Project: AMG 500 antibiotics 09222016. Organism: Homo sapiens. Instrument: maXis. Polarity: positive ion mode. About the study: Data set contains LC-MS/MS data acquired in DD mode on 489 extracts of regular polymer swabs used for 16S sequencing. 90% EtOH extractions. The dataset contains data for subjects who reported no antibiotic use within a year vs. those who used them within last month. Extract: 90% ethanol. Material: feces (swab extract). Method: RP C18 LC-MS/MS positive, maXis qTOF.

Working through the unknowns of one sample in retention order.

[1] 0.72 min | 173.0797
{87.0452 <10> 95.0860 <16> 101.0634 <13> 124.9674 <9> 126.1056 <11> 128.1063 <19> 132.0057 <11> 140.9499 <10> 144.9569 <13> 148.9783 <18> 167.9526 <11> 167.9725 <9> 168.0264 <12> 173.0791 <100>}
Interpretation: The ion at 87.0452 would be the monomer if this is a proton-bound dimer. Low-mass fragments fit 95.0860 C7H11+.

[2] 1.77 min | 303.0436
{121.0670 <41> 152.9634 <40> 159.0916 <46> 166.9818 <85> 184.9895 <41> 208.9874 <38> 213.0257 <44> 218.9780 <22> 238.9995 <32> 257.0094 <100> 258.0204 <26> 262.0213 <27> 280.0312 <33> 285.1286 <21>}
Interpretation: No confident match or formula.

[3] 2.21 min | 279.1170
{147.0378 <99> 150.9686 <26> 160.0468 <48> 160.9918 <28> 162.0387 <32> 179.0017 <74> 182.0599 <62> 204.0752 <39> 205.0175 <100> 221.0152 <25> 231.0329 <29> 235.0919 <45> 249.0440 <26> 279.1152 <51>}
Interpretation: Unassigned.

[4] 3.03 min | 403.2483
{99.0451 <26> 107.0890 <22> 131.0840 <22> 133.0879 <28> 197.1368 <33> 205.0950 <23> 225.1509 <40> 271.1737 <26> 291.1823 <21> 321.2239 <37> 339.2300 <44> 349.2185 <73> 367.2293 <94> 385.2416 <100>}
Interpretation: The ion is C24H35O5+. Some main peaks are unassigned, so the spectrum may be mixed.

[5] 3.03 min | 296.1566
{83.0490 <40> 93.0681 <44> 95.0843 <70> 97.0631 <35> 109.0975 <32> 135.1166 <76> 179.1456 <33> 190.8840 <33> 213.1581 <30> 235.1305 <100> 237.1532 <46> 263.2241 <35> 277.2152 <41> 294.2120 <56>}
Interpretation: No annotation.

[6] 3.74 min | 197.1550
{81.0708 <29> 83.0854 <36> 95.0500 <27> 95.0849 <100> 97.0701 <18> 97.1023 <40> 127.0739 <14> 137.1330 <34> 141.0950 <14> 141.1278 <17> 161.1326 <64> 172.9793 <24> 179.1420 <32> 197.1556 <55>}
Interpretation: Losses from the precursor: 2 H2O to 161.1326, C2H4O2 to 137.1330. Low-mass fragments fit 141.1278 C9H17O+, 137.1330 C10H17+, 95.0849 C7H11+, 95.0500 C6H7O+, 83.0854 C6H11+, 81.0708 C6H9+.

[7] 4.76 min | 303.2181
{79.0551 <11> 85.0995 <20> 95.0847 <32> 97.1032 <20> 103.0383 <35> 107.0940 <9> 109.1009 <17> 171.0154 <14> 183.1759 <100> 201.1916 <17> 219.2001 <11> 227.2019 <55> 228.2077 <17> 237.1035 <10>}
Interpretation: The ion is C16H31O5+. This scan alone may not settle the call.

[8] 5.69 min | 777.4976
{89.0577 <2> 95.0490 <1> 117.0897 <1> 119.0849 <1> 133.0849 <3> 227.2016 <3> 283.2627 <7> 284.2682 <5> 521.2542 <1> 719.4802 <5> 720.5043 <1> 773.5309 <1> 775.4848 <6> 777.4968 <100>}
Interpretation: Low-mass fragments fit 119.0849 C9H11+.

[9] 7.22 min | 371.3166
{79.0539 <2> 83.0491 <7>[C5H7O+] 101.0597 <29>[C5H9O2+] 109.1011 <2> 111.0441 <25>[C6H7O2+] 113.1374 <2> 129.0547 <100>[C6H9O3+] 130.0573 <2> 133.0850 <2> 147.0669 <60> 148.0668 <4> 241.1828 <6> 259.1911 <2> 369.3290 <8>}
Interpretation: Likely Di(2-ethylhexyl) adipate, CCCCC(CC)COC(=O)CCCCC(=O)OCC(CC)CCCC (C22H42O4, [M+H]+).
Possible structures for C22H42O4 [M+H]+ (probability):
  Di(2-ethylhexyl) adipate, CCCCC(CC)COC(=O)CCCCC(=O)OCC(CC)CCCC (84%)
  not listed (16%)

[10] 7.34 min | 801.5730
{227.2014 <17>[C14H27O2+] 228.2054 <8> 229.2094 <1> 323.2571 <1> 497.4257 <1> 601.3921 <1>[C30H58NaO10+] 797.6190 <3> 798.6205 <2> 799.6341 <1> 801.5705 <100>[precursor]}
Interpretation: C42H82NaO12+; most likely C42H82O12 as [M+Na]+. No structure assigned.
Possible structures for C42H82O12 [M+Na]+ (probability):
  CCCCCCCCCCCC(=O)OCCOCCOCCOCCOCCOCCOCCOCCOCCOC(=O)CCCCCCCCCCC (39%)
  not listed (61%)

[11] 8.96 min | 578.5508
{206.1892 <3> 222.1865 <2>[C14H24NO+] 238.2546 <6>[C16H32N+] 284.2562 <10> 285.2556 <3> 378.4077 <4> 424.4153 <7>[C27H54NO2+] 425.4133 <4> 464.4819 <4>[C31H62NO+] 476.4950 <2> 532.5457 <28>[C36H70NO+ (loss of CH2O2)] 533.5527 <6> 561.5544 <2> 578.5502 <100>[precursor]}
Interpretation: Tentative composition C37H72NO3+.

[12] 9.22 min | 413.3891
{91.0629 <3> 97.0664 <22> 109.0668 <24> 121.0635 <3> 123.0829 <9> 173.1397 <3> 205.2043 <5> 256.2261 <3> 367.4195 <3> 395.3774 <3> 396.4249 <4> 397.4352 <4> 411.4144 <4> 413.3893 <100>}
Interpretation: Losses from the precursor: H2O to 395.3774. Low-mass fragments fit 173.1397 C7H17N4O+.

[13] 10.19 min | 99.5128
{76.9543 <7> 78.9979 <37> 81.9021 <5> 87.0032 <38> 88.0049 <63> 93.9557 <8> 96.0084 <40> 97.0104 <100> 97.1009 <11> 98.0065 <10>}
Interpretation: No confident match or formula.

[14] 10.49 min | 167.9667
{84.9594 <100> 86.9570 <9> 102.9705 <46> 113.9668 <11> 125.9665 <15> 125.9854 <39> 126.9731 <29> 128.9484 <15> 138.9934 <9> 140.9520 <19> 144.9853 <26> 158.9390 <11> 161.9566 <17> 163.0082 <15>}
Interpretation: Reads as inorganic or metal-containing ion.
